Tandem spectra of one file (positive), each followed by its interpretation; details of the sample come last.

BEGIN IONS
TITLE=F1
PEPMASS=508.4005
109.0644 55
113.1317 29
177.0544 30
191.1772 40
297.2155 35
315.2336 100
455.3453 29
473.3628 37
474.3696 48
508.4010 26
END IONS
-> Ion formula probably C30H54NO5+. Observed at 11.2 min.
Assigned peaks: 109.0644 C7H9O+; 113.1317 C8H17+; 177.0544 C10H9O3+; 191.1772 C14H23+; 473.3628 C30H49O4+ (H2O + NH3 lost); 508.4010 C30H54NO5+ precursor

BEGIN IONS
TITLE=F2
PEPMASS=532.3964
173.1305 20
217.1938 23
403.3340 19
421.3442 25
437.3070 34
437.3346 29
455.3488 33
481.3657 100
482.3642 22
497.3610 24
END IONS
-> The ion is C32H54NO5+. Observed at 11.2 min.
Assigned peaks: 173.1305 C13H17+; 217.1938 C16H25+; 403.3340 C30H43+ (C2H11NO5 lost); 421.3442 C30H45O+ (C2H9NO4 lost); 437.3070 C29H41O3+ (C3H13NO2 lost); 455.3488 C30H47O3+ (C2H7NO2 lost); 482.3642 C31H48NO3+ (CH6O2 lost); 497.3610 C32H49O4+ (H2O + NH3 lost)

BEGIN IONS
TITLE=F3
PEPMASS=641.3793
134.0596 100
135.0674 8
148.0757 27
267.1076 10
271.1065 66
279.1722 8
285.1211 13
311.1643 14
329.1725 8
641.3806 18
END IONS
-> Ion formula probably C36H53N2O8+. This ion alone may not settle the call. Observed at 11.3 min.
Assigned peaks: 134.0596 C8H8NO+; 148.0757 C9H10NO+; 267.1076 C10H19O8+; 271.1065 C15H15N2O3+; 285.1211 C16H17N2O3+; 311.1643 C20H23O3+; 641.3806 C36H53N2O8+ precursor

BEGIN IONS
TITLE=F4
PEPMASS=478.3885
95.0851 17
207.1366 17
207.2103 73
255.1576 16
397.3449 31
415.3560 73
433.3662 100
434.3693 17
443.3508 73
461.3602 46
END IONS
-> Likely formula C29H48O4 ([M+NH4]+, ion C29H52NO4+). Observed at 11.2 min.
Assigned peaks: 95.0851 C7H11+; 207.1366 C13H19O2+; 207.2103 C15H27+; 255.1576 C14H23O4+; 397.3449 C28H45O+ (CH7NO3 lost); 415.3560 C28H47O2+ (CH5NO2 lost); 433.3662 C28H49O3+ (CH3NO lost); 443.3508 C29H47O3+ (H2O + NH3 lost); 461.3602 C29H49O4+ (NH3 lost)

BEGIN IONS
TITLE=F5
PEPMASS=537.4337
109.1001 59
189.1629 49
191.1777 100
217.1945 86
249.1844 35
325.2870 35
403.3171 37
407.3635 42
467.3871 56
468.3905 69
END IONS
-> No confident formula. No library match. Observed at 11.3 min.

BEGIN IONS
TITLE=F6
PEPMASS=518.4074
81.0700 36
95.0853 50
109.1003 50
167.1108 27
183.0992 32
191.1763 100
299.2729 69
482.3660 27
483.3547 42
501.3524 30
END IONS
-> No confident formula. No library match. Observed at 11.1 min.

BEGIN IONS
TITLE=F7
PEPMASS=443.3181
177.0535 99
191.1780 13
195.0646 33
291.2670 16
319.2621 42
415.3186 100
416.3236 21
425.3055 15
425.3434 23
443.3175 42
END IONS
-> Neutral losses: H2O to 425.3055. Candidate ion formulas, none certain: C28H43O4+, score 0.80. If C28H43O4+: assigned ions: 425.3055 C28H41O3+, 415.3186 C27H43O3+, 319.2621 C21H35O2+, 291.2670 C20H35O+, 195.0646 C10H11O4+, 191.1780 C14H23+, 177.0535 C10H9O3+. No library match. Observed at 11.2 min.

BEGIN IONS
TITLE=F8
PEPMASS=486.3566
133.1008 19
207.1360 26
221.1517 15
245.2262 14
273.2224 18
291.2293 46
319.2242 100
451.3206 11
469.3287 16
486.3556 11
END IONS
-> Ion formula probably C30H48NO4+. A better scan would help confirm this. Observed at 11.3 min.
Assigned peaks: 207.1360 C13H19O2+; 221.1517 C14H21O2+; 245.2262 C18H29+; 273.2224 C19H29O+; 291.2293 C19H31O2+ (C11H17NO2 lost); 319.2242 C20H31O3+ (C10H17NO lost); 451.3206 C30H43O3+ (H2O + NH3 lost); 469.3287 C30H45O4+ (NH3 lost); 486.3556 C30H48NO4+ precursor
Possible structures for C30H44O4 [M+NH4]+ (probability): ganoderic acid TR 1, CC(=CCCC(C)C1CC(O)C2(C)C3=CCC4C(C)(C)C(=O)CCC4(C)C3=CCC12C)C(=O)O, p=0.11; none of these, p=0.89

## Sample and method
Species: Euphorbia milii
Mass spectrometer: Maxis II q-TOF
Preparation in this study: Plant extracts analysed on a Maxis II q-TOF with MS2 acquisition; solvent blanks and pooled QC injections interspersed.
Study: Various plant parts
Tags: Euphorbia, LC-MS
